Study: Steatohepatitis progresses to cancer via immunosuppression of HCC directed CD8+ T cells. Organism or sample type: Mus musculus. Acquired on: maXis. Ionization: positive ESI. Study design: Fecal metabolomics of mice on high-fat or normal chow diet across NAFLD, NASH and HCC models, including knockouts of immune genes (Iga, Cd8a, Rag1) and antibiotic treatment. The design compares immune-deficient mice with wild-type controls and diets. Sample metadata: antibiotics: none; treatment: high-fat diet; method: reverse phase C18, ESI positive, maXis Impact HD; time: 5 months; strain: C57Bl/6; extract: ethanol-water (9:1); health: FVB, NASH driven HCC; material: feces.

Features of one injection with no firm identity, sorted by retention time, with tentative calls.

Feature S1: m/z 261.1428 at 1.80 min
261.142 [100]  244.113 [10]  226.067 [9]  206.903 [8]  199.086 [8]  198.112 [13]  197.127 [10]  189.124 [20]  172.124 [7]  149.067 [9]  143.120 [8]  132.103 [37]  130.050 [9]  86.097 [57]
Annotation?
Tentatively gamma-Glutamylleucine, CC(C)CC(NC(=O)CCC(N)C(=O)O)C(=O)O or a related isomer (C11H20N2O5, [M+H]+). Estimated probability 0.58.
Assigned peaks: 261.142 = precursor; 198.112 = C10H16NO3+ loss of CH5NO2; 197.127 = C10H17N2O2+ loss of CH2O2 + H2O; 189.124 = C8H17N2O3+ loss of C3H4O2; 132.103 = C6H14NO2+; 130.050 = C5H8NO3+; 86.097 = C5H12N+
Chance of each structure for C11H20N2O5 [M+H]+: gamma-Glutamylleucine, CC(C)CC(NC(=O)CCC(N)C(=O)O)C(=O)O 0.34; gamma-Glu-Ile, CCC(C)C(NC(=O)CCC(N)C(=O)O)C(=O)O 0.22; 2-[[(4S)-4-amino-4-carboxybutanoyl]amino]hexanoic acid, CCCCC(NC(=O)CCC(N)C(=O)O)C(=O)O 0.04; Glu-Leu, CC(C)CC(NC(=O)C(N)CCC(=O)O)C(=O)O 0.04; none of these 0.36

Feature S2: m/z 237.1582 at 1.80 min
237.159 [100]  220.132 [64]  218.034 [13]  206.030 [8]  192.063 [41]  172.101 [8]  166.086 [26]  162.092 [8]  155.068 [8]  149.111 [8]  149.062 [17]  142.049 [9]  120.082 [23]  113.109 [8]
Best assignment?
Ion formula C13H21N2O2+; adduct and structure open. This scan alone may not settle the call.

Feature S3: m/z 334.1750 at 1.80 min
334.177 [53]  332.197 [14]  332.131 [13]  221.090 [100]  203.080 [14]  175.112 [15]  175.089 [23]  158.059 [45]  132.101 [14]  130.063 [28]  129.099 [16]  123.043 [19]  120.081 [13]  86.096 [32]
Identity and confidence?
C17H24N3O4+; most likely C17H23N3O4 as [M+H]+. No structure assigned. This scan alone may not settle the call. Estimated probability 0.84.
Assigned peaks: 334.177 = precursor; 221.090 = C11H13N2O3+; 203.080 = C11H11N2O2+; 175.112 = C12H15O+; 158.059 = C10H8NO+; 132.101 = C6H14NO2+; 130.063 = C9H8N+; 123.043 = C7H7O2+; 120.081 = C8H10N+; 86.096 = C5H12N+

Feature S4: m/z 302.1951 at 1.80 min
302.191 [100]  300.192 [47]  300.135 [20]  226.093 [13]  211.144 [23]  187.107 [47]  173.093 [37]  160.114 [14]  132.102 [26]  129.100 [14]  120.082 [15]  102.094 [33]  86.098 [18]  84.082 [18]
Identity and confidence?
Ion formula probably C15H28NO5+. This spectrum alone may not be enough to confirm it. Much of the strong signal is not assigned to this ion.

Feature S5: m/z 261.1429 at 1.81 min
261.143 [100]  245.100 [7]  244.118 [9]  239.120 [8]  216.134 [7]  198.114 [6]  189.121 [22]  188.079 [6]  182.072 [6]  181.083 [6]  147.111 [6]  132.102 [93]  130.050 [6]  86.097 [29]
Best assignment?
Tentatively gamma-Glutamylleucine, CC(C)CC(NC(=O)CCC(N)C(=O)O)C(=O)O or a related isomer (C11H20N2O5, [M+H]+). Class: Carboxylic acids and derivatives. Estimated probability 0.65.
Assigned peaks: 261.143 = precursor; 244.118 = C11H18NO5+ loss of NH3; 189.121 = C8H17N2O3+ loss of C3H4O2; 181.083 = C5H13N2O5+ loss of C6H8; 147.111 = C6H15N2O2+; 132.102 = C6H14NO2+; 130.050 = C5H8NO3+; 86.097 = C5H12N+
Chance of each structure for C11H20N2O5 [M+H]+: gamma-Glutamylleucine, CC(C)CC(NC(=O)CCC(N)C(=O)O)C(=O)O 0.43; gamma-Glu-Ile, CCC(C)C(NC(=O)CCC(N)C(=O)O)C(=O)O 0.11; 2-[[(4S)-4-amino-4-carboxybutanoyl]amino]hexanoic acid, CCCCC(NC(=O)CCC(N)C(=O)O)C(=O)O 0.06; none of these 0.40

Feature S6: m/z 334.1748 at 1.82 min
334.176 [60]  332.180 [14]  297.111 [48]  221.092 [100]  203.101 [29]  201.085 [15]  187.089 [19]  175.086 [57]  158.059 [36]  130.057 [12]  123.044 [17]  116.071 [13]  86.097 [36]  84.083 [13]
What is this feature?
C17H24N3O4+; most likely C17H23N3O4 as [M+H]+. No structure assigned. This scan alone may not settle the call. Estimated probability 0.85.
Assigned peaks: 334.176 = precursor; 221.092 = C11H13N2O3+; 203.101 = C8H15N2O4+; 201.085 = C8H13N2O4+; 175.086 = C10H11N2O+; 158.059 = C10H8NO+; 123.044 = C7H7O2+; 116.071 = C5H10NO2+; 86.097 = C5H12N+

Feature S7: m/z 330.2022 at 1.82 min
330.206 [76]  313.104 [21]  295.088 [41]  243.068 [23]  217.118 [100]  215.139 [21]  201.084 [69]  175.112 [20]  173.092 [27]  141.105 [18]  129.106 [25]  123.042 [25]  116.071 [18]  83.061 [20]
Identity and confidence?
Small ions: 116.071 C5H10NO2+, 83.061 C4H7N2+.

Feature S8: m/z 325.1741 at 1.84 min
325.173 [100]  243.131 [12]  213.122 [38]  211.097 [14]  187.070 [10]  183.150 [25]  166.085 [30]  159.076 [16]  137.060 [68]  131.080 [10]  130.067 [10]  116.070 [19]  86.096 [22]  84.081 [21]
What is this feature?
Candidate ion formulas, none certain: C16H25N2O5+, score 0.29. Small ions: 116.070 C5H10NO2+, 86.096 C5H12N+, 84.081 C5H10N+.

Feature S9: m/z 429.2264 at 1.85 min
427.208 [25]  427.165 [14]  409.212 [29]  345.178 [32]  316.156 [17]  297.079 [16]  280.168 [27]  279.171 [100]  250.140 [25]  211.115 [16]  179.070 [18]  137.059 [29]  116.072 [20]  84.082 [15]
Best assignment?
Small ions: 84.082 C5H10N+.

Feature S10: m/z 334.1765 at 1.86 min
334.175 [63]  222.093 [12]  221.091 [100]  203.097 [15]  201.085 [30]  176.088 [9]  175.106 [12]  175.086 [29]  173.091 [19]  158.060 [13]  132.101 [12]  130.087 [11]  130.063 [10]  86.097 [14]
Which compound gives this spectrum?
C17H24N3O4+; most likely C17H23N3O4 as [M+H]+. No structure assigned. This scan alone may not settle the call. Estimated probability 0.82.
Assigned peaks: 334.175 = precursor; 221.091 = C11H13N2O3+; 201.085 = C8H13N2O4+; 175.106 = C7H15N2O3+; 175.086 = C10H11N2O+; 173.091 = C7H13N2O3+; 158.060 = C10H8NO+; 132.101 = C6H14NO2+; 130.087 = C6H12NO2+; 130.063 = C9H8N+; 86.097 = C5H12N+

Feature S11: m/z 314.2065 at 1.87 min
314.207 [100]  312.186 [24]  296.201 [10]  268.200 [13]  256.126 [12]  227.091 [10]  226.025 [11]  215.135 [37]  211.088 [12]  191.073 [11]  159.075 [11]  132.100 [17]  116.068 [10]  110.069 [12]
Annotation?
Ion formula C15H28N3O4+; adduct and structure open. This scan alone may not settle the call.

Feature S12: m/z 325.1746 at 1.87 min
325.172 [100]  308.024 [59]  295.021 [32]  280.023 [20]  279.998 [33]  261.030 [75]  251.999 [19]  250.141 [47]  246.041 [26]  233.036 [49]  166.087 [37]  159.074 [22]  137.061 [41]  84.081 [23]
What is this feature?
Losses from the precursor: C2H5NO2 to 250.141. Small ions: 84.081 C5H10N+.

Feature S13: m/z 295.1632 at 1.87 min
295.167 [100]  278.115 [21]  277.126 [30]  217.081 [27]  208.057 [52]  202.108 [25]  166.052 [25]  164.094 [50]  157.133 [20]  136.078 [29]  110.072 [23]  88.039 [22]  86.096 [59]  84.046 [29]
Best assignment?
Ion formula probably C15H23N2O4+. This scan alone may not settle the call.

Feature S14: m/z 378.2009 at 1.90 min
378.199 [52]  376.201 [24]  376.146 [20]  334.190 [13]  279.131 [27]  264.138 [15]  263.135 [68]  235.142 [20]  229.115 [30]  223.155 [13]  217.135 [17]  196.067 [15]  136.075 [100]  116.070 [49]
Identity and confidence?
Ion formula probably C19H28N3O5+. Estimated probability 0.58.
Assigned peaks: 378.199 = precursor; 279.131 = C14H19N2O4+ loss of C5H9NO; 263.135 = C14H19N2O3+; 235.142 = C13H19N2O2+; 229.115 = C10H17N2O4+; 217.135 = C13H17N2O+; 136.075 = C8H10NO+; 116.070 = C5H10NO2+
Chance of each structure for C19H27N3O5 [M+H]+: Val-Tyr-Pro, CC(C)C(N)C(=O)NC(Cc1ccc(O)cc1)C(=O)N1CCCC1C(=O)O 0.38; Tyr-Val-Pro, CC(C)C(NC(=O)C(N)Cc1ccc(O)cc1)C(=O)N1CCCC1C(=O)O 0.08; none of these 0.54

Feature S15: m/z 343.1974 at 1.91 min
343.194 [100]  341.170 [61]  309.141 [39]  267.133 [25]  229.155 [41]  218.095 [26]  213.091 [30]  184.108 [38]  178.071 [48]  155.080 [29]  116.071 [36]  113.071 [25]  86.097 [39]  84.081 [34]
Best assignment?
Ion formula probably C15H27N4O5+. This scan alone may not settle the call. Estimated probability 0.81.
Assigned peaks: 343.194 = precursor; 267.133 = C13H19N2O4+ loss of C2H8N2O; 229.155 = C11H21N2O3+; 184.108 = C8H14N3O2+; 178.071 = C6H12NO5+; 155.080 = C7H11N2O2+; 116.071 = C5H10NO2+; 113.071 = C5H9N2O+; 86.097 = C5H12N+; 84.081 = C5H10N+
Chance of each structure for C15H26N4O5 [M+H]+: Asn-Pro-Ile, CCC(C)C(NC(=O)C1CCCN1C(=O)C(N)CC(N)=O)C(=O)O 0.14; Asn-Pro-Leu, CC(C)CC(NC(=O)C1CCCN1C(=O)C(N)CC(N)=O)C(=O)O 0.04; none of these 0.82

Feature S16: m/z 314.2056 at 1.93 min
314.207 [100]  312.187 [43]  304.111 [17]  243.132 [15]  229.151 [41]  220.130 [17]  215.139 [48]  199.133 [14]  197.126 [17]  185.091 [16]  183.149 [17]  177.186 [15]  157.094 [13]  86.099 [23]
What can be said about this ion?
Ion formula C15H28N3O4+; adduct and structure open. This scan alone may not settle the call.

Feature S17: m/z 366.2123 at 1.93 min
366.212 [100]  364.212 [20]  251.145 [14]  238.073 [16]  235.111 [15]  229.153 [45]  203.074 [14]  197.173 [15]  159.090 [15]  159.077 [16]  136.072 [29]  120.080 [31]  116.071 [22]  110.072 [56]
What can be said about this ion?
Ion formula probably C17H28N5O4+. Estimated probability 0.58.
Assigned peaks: 366.212 = precursor; 229.153 = C11H21N2O3+; 159.090 = C10H11N2+; 159.077 = C6H11N2O3+; 136.072 = C3H10N3O3+; 120.080 = C8H10N+; 116.071 = C5H10NO2+
Chance of each structure for C17H27N5O4 [M+H]+: CC(C)CC(NC(=O)C1CCCN1C(=O)C(N)Cc1cnc[nH]1)C(=O)O 0.06; CCC(C)C(NC(=O)C(N)Cc1cnc[nH]1)C(=O)N1CCCC1C(=O)O 0.05; CC(C)CC(NC(=O)C(N)Cc1cnc[nH]1)C(=O)N1CCCC1C(=O)O 0.04; CCC(C)C(N)C(=O)NC(Cc1cnc[nH]1)C(=O)N1CCCC1C(=O)O 0.03; none of these 0.82

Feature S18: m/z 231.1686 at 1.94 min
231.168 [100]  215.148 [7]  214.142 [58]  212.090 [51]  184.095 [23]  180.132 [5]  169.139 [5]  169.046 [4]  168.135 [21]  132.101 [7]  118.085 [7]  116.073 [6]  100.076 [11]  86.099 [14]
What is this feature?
Ion formula C11H23N2O3+; adduct and structure open. This scan alone may not settle the call.

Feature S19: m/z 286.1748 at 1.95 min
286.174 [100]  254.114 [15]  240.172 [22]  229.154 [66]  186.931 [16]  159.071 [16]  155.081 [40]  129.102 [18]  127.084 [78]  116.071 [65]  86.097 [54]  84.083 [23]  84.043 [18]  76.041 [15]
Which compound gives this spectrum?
C13H24N3O4+; most likely C13H23N3O4 as [M+H]+. No structure assigned. Estimated probability 0.84.
Assigned peaks: 286.174 = precursor; 240.172 = C12H22N3O2+ loss of CH2O2; 229.154 = C11H21N2O3+ loss of C2H3NO; 155.081 = C7H11N2O2+; 129.102 = C6H13N2O+; 127.084 = C6H11N2O+; 116.071 = C5H10NO2+; 86.097 = C5H12N+; 84.043 = C4H6NO+; 76.041 = C2H6NO2+
Chance of each structure for C13H23N3O4 [M+H]+: Gly-Pro-Ile, CCC(C)C(NC(=O)C1CCCN1C(=O)CN)C(=O)O 0.09; Gly-Pro-Leu, CC(C)CC(NC(=O)C1CCCN1C(=O)CN)C(=O)O 0.04; CC(C)CC(N)C(=O)NCC(=O)N1CCCC1C(=O)O 0.04; none of these 0.83

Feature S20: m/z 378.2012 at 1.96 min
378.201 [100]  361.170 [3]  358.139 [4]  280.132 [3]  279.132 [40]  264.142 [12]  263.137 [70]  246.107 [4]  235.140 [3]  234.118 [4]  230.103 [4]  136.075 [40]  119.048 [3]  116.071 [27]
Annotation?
Tentatively Val-Tyr-Pro, CC(C)C(N)C(=O)NC(Cc1ccc(O)cc1)C(=O)N1CCCC1C(=O)O or a related isomer (C19H27N3O5, [M+H]+). Class: Carboxylic acids and derivatives. Estimated probability 0.52.
Assigned peaks: 378.201 = precursor; 361.170 = C19H25N2O5+ loss of NH3; 280.132 = C18H18NO2+ loss of CH10N2O3; 279.132 = C14H19N2O4+ loss of C5H9NO; 263.137 = C14H19N2O3+; 246.107 = C9H16N3O5+; 230.103 = C10H16NO5+; 136.075 = C8H10NO+; 119.048 = C8H7O+; 116.071 = C5H10NO2+
Chance of each structure for C19H27N3O5 [M+H]+: Val-Tyr-Pro, CC(C)C(N)C(=O)NC(Cc1ccc(O)cc1)C(=O)N1CCCC1C(=O)O 0.13; NCCCCC(=O)NC(Cc1ccc(O)cc1)C(=O)N1CCCC1C(=O)O (in silico) 0.11; Tyr-Val-Pro, CC(C)C(NC(=O)C(N)Cc1ccc(O)cc1)C(=O)N1CCCC1C(=O)O 0.07; none of these 0.69

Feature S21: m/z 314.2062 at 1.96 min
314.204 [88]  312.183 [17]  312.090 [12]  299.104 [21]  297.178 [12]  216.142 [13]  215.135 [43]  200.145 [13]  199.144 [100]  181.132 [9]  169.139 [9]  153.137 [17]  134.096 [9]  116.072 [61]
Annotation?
Ion formula probably C15H28N3O4+.

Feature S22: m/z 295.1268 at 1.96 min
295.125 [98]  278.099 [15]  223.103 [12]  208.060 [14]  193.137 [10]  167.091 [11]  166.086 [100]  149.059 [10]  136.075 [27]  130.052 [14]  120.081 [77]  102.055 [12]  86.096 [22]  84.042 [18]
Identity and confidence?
Tentatively Glutamylphenylalanine, NC(CCC(=O)NC(Cc1ccccc1)C(=O)O)C(=O)O (C14H18N2O5, [M+H]+). Class: Carboxylic acids and derivatives. Estimated probability 0.58.
Assigned peaks: 295.125 = precursor; 278.099 = C14H16NO5+ loss of NH3; 208.060 = C10H10NO4+ loss of C4H9NO; 166.086 = C9H12NO2+; 149.059 = C9H9O2+; 136.075 = C8H10NO+; 120.081 = C8H10N+; 102.055 = C4H8NO2+; 86.096 = C5H12N+
Chance of each structure for C14H18N2O5 [M+H]+: Glutamylphenylalanine, NC(CCC(=O)NC(Cc1ccccc1)C(=O)O)C(=O)O 0.58; 4-amino-4-[(1-carboxy-2-phenylethyl)carbamoyl]butanoic acid, NC(CCC(=O)O)C(=O)NC(Cc1ccccc1)C(=O)O 0.08; none of these 0.34

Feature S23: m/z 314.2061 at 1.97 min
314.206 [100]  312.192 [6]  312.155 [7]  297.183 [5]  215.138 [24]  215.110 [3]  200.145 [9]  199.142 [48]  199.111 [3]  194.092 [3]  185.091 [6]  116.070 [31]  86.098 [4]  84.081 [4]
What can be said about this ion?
Ion formula probably C15H28N3O4+. Estimated probability 0.57.
Assigned peaks: 314.206 = precursor; 215.138 = C10H19N2O3+ loss of C5H9NO; 199.142 = C10H19N2O2+; 199.111 = C14H15O+; 185.091 = C8H13N2O3+; 116.070 = C5H10NO2+; 84.081 = C5H10N+

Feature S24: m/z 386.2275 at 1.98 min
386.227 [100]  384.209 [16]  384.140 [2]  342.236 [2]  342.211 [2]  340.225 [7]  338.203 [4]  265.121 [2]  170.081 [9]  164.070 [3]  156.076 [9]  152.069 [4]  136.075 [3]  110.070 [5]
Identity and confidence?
Ion formula probably C18H32N3O6+. This scan alone may not settle the call. Estimated probability 0.78.
Assigned peaks: 386.227 = precursor; 342.236 = C17H32N3O4+ loss of CO2; 340.225 = C17H30N3O4+ loss of CH2O2; 338.203 = C17H28N3O4+ loss of CH4O2; 170.081 = C8H12NO3+; 164.070 = C9H10NO2+; 156.076 = C6H10N3O2+; 152.069 = C8H10NO2+; 136.075 = C8H10NO+; 110.070 = C5H8N3+

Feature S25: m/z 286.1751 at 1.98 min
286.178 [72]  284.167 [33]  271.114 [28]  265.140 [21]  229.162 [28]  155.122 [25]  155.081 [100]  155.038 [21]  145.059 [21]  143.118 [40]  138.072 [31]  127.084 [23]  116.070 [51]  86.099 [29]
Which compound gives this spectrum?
Ion formula probably C13H24N3O4+. This scan alone may not settle the call.

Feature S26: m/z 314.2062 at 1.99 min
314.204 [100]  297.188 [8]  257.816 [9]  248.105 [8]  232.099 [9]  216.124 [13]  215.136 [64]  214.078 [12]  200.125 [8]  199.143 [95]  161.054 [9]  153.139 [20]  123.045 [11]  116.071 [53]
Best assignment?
Ion formula C15H28N3O4+; adduct and structure open. This scan alone may not settle the call. Estimated probability 0.95.
Assigned peaks: 314.204 = precursor; 215.136 = C10H19N2O3+ loss of C5H9NO; 199.143 = C10H19N2O2+; 161.054 = C5H9N2O4+; 153.139 = C9H17N2+; 123.045 = C7H7O2+; 116.071 = C5H10NO2+

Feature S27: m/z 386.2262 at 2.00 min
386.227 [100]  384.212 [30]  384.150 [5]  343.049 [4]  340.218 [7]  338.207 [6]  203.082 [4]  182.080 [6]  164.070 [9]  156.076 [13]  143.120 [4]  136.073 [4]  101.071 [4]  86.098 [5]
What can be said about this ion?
Ion formula probably C18H32N3O6+. This scan alone may not settle the call. Estimated probability 0.76.
Assigned peaks: 386.227 = precursor; 340.218 = C17H30N3O4+ loss of CH2O2; 338.207 = C17H28N3O4+ loss of CH4O2; 203.082 = C11H11N2O2+; 182.080 = C9H12NO3+; 164.070 = C9H10NO2+; 156.076 = C6H10N3O2+; 101.071 = C4H9N2O+; 86.098 = C5H12N+

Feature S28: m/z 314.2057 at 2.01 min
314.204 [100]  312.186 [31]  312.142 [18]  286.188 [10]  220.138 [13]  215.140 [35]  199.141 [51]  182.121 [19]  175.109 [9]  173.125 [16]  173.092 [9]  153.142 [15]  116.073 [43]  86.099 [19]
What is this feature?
Ion formula C15H28N3O4+; adduct and structure open. This scan alone may not settle the call.

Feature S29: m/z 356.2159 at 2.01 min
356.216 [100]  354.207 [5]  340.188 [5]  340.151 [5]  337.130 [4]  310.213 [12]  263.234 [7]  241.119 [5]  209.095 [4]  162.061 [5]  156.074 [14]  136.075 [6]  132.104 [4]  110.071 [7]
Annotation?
Ion formula probably C17H30N3O5+. This scan alone may not settle the call. Estimated probability 0.80.
Assigned peaks: 356.216 = precursor; 340.188 = C16H26N3O5+ loss of CH4; 310.213 = C16H28N3O3+ loss of CH2O2; 209.095 = C15H13O+; 156.074 = C6H10N3O2+; 136.075 = C8H10NO+; 110.071 = C5H8N3+
